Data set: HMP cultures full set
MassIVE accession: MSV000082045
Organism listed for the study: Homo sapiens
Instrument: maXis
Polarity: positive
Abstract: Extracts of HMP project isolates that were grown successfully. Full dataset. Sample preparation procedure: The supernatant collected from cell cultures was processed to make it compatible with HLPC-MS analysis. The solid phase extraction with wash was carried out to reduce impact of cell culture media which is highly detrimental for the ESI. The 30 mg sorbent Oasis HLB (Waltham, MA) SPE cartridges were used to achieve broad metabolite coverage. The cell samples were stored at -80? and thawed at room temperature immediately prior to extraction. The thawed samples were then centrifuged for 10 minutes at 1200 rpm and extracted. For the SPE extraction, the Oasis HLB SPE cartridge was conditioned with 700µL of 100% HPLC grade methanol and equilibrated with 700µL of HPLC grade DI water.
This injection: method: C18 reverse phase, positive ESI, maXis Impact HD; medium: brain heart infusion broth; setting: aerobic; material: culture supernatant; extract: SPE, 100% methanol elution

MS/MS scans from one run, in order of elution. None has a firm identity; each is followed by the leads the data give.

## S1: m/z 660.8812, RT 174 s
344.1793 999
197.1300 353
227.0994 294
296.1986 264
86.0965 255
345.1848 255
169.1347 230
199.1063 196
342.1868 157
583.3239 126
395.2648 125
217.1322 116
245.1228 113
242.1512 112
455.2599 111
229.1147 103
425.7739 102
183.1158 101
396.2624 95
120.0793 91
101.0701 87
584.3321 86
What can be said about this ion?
Fragments with one fitting formula: 101.0701 C4H9N2O+, 86.0965 C5H12N+.

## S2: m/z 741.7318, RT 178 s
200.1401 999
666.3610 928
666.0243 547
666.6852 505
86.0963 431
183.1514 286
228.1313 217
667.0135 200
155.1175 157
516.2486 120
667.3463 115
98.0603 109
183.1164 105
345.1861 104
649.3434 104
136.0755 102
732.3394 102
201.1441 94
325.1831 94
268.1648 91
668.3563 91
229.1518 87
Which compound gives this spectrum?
Fragments with one fitting formula: 86.0963 C5H12N+.

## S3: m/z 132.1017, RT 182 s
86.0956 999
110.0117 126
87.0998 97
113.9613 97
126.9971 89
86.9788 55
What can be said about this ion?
Ion C6H14NO2+, likely [M+H]+ of C6H13NO2; structure open. This scan alone may not settle the call.
Structure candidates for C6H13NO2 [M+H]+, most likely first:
  Leucine, CC(C)CC(N)C(=O)O 0.11
  Isoleucine, CCC(C)C(N)C(=O)O 0.03
  something else 0.86
Annotated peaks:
  86.0956 = C5H12N+ loss of CH2O2

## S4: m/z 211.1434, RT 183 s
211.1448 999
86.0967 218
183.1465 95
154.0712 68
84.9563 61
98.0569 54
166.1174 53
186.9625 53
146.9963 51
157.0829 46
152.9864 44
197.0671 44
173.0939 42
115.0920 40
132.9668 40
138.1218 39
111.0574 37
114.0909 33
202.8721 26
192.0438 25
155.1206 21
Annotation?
Ion C11H19N2O2+, likely [M+H]+ of C11H18N2O2; structure open.

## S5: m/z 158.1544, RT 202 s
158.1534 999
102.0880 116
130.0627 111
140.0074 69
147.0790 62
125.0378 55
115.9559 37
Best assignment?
Ion formula probably C9H20NO+. This scan alone may not settle the call.

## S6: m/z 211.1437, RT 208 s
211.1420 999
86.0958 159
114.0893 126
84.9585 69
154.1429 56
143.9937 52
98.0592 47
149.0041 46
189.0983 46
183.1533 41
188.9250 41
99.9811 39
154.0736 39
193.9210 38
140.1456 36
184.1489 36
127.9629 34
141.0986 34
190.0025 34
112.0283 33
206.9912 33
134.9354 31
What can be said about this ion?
[M+H]+ of C11H18N2O2; a weak lead is Cyclo(proline-leucine), CC(C)CC1NC(=O)C2CCCN2C1=O or something close to it.

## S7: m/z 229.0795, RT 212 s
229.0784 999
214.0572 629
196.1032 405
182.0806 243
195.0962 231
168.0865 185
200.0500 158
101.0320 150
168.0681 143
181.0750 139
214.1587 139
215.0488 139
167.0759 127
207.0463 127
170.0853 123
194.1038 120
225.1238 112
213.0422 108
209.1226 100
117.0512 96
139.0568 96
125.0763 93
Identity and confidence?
Ion C13H13N2S+, likely [M+H]+ of C13H12N2S; structure open. Some main peaks are unassigned, so the spectrum may be mixed.

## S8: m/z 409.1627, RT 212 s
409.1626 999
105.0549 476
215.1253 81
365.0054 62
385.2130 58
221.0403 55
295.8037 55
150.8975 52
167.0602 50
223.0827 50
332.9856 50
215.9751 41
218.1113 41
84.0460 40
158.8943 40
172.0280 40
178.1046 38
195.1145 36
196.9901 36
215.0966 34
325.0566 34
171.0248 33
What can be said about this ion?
Ion formula probably C22H26NaO6+. This scan alone may not settle the call.
Structure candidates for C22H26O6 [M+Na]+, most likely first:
  Tofogliflozin, CCc1ccc(Cc2ccc3c(c2)C2(OC3)OC(CO)C(O)C(O)C2O)cc1 0.18
  something else 0.82
Annotated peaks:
  105.0549 = C4H9O3+
  171.0248 = C5H8NaO5+
  221.0403 = C9H10NaO5+ loss of C13H16O
  409.1626 = precursor

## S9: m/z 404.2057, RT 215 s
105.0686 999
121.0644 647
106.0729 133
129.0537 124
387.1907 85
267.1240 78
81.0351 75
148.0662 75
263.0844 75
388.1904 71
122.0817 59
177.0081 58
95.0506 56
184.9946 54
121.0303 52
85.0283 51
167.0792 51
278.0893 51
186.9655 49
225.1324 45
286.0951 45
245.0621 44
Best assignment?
Ion formula probably C23H26N5O2+. This scan alone may not settle the call.
Structure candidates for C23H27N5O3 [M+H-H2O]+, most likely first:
  Prazobind, COc1cc2nc(N3CCN(C(=O)C4=CC5C=CC4CC5)CC3)nc(N)c2cc1OC 0.30
  something else 0.70
Annotated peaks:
  85.0283 = C4H5O2+
  105.0686 = C8H9+
  121.0644 = C8H9O+
  225.1324 = C10H17N4O2+ loss of C13H9N
  267.1240 = C15H15N4O+ loss of C8H11NO
  286.0951 = C18H12N3O+ loss of C5H14N2O

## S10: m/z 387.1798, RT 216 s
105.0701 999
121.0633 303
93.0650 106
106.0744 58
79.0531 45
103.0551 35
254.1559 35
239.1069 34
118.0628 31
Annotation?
Ion C22H27O6+, likely [M+H]+ of C22H26O6; structure open.
Structure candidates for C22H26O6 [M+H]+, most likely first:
  Cc1ccc(C2OC3COC(c4ccc(C)cc4)OC3C(C(O)CO)O2)cc1 0.51
  Cc1ccc(C2OCC(C3OC(c4ccc(C)cc4)OC3C(O)CO)O2)cc1 0.05
  Cc1ccc(C2OCC(C(O)C(O)C3COC(c4ccc(C)cc4)O3)O2)cc1 0.04
  something else 0.40
Annotated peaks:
  79.0531 = C6H7+
  105.0701 = C8H9+
  121.0633 = C8H9O+

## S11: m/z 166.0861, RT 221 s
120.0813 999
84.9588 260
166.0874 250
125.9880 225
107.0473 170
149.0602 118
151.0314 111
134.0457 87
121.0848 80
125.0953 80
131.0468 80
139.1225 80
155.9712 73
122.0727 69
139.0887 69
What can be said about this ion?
[M+H]+ of C9H11NO2; a weak lead is Phenylalanine, NC(Cc1ccccc1)C(=O)O or something close to it. Likely class: Carboxylic acids and derivatives.
Structure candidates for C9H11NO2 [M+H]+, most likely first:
  Phenylalanine, NC(Cc1ccccc1)C(=O)O 0.44
  something else 0.56
Annotated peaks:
  149.0602 = C9H9O2+ loss of NH3
  166.0874 = precursor

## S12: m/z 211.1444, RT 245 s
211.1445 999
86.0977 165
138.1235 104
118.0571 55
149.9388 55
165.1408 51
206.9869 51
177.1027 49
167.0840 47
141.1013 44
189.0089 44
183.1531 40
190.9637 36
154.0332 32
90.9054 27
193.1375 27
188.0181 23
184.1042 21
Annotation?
Ion C11H19N2O2+, likely [M+H]+ of C11H18N2O2; structure open.

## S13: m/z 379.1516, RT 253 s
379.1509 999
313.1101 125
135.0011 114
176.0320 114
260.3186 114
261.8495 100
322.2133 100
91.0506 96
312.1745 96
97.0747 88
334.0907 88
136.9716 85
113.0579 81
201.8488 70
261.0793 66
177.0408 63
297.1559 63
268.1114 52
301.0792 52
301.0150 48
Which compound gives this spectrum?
Ion formula probably C21H24NaO5+. This scan alone may not settle the call.

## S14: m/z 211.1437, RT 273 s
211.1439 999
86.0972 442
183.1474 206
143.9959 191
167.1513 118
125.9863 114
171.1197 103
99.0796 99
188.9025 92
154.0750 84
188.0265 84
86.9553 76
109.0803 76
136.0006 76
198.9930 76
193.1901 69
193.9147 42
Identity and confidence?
Ion C11H19N2O2+, likely [M+H]+ of C11H18N2O2; structure open.

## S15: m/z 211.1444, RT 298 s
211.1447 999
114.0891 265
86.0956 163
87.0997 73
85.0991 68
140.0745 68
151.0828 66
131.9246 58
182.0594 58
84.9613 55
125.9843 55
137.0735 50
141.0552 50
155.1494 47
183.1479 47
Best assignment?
Ion formula probably C11H19N2O2+.
